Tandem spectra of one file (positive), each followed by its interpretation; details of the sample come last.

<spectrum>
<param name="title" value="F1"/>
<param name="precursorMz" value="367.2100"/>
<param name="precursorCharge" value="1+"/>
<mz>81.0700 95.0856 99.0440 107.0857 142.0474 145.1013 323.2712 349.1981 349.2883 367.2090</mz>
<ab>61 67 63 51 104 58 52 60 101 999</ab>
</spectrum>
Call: Best ion formula, uncertain: C18H32NaO6+. This scan alone may not settle the call. Retention 4.2 min.
Fragment ions: 81.0700 C6H9+; 95.0856 C7H11+; 99.0440 C5H7O2+; 107.0857 C8H11+; 145.1013 C11H13+; 349.1981 C18H30NaO5+; 367.2090 precursor

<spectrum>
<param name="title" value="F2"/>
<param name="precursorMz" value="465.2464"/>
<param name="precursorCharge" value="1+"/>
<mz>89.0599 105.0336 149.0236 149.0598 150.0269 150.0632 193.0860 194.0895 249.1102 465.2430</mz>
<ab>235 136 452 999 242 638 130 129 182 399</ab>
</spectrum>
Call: Likely formula C23H38O8 ([M+Na]+, ion C23H38NaO8+). This scan alone may not settle the call. Retention 4.2 min.
Fragment ions: 89.0599 C4H9O2+; 105.0336 C7H5O+; 149.0236 C8H5O3+; 149.0598 C9H9O2+; 193.0860 C11H13O3+; 249.1102 C12H18NaO4+; 465.2430 precursor

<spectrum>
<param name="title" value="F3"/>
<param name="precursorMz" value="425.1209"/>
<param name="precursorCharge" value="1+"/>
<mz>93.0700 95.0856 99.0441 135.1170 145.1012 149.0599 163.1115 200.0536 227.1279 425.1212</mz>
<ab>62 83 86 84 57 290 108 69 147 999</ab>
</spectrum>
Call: Best ion formula, uncertain: C21H22NaO8+. This scan alone may not settle the call. Retention 4.2 min.
Fragment ions: 93.0700 C7H9+; 95.0856 C7H11+; 99.0441 C5H7O2+; 135.1170 C10H15+; 145.1012 C11H13+; 149.0599 C9H9O2+; 163.1115 C11H15O+; 425.1212 precursor

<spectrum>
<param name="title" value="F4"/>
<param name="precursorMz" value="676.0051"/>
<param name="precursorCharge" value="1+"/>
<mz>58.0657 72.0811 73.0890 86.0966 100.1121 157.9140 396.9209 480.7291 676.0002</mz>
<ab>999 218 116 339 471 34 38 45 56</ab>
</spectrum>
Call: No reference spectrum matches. No formula scored well. By mass alone: 100.1121 C6H14N+, 86.0966 C5H12N+, 72.0811 C4H10N+, 58.0657 C3H8N+. Retention 4.2 min.

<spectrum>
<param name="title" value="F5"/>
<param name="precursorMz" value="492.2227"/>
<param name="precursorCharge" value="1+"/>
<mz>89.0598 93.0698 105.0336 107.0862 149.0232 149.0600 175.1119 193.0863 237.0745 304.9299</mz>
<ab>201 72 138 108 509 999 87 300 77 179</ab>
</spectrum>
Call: Likely formula C25H30O9 ([M+NH4]+, ion C25H34NO9+). Retention 4.2 min.
Fragment ions: 89.0598 C4H9O2+; 93.0698 C7H9+; 105.0336 C7H5O+; 107.0862 C8H11+; 149.0232 C8H5O3+; 149.0600 C9H9O2+; 175.1119 C12H15O+; 193.0863 C11H13O3+

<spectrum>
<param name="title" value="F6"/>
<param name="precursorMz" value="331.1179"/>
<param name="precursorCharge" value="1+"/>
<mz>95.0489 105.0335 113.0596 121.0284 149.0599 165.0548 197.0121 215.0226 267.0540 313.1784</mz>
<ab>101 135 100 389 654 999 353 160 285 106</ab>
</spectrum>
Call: Best ion formula, uncertain: C18H19O6+. Retention 4.2 min.
Ranked candidates for C18H18O6 [M+H]+: O=C(OCCOCCOC(=O)c1ccc(O)cc1)c1ccccc1 (in silico): 9%; O=C(OCCOCCOC(=O)c1ccccc1O)c1ccccc1 (in silico): 8%; none of these: 83%
Fragment ions: 95.0489 C6H7O+; 105.0335 C7H5O+; 113.0596 C6H9O2+; 121.0284 C7H5O2+; 149.0599 C9H9O2+; 165.0548 C9H9O3+

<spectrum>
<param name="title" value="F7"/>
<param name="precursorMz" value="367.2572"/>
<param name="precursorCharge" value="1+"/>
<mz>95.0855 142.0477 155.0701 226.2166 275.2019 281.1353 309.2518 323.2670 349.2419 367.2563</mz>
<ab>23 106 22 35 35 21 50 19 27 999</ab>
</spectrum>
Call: [M+Na]+ of C18H36N2O4; a weak lead is CCCCCCCCCCCC(=O)NCCN(CCO)CC(=O)O or something close to it. Retention 4.2 min.
Ranked candidates for C18H36N2O4 [M+Na]+: CCCCCCCCCCCC(=O)NCCN(CCO)CC(=O)O: 56%; none of these: 44%
Fragment ions: 95.0855 C7H11+; 142.0477 C4H9NNaO3+; 155.0701 C8H11O3+; 226.2166 C14H28NO+; 309.2518 C16H34N2NaO2+; 323.2670 C17H36N2NaO2+; 367.2563 precursor

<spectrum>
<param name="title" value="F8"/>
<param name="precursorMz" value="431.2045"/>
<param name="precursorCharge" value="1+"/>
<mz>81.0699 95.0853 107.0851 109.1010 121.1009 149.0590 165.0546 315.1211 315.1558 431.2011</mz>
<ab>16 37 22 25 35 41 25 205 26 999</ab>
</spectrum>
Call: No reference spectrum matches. No formula scored well. By mass alone: 121.1009 C9H13+, 109.1010 C8H13+, 107.0851 C8H11+, 95.0853 C7H11+, 81.0699 C6H9+. Retention 4.2 min.

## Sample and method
Source: Homo sapiens
Instrument: Q Exactive
Sample: material: feces swab; extract: ethanol-water (9:1); method: C18 reverse phase, positive ESI, Q Exactive; clinical group: Staphylococcus aureus device infection; time: day 22; treatment: bacteriophage therapy with antibiotics
Title: Bacteriophage
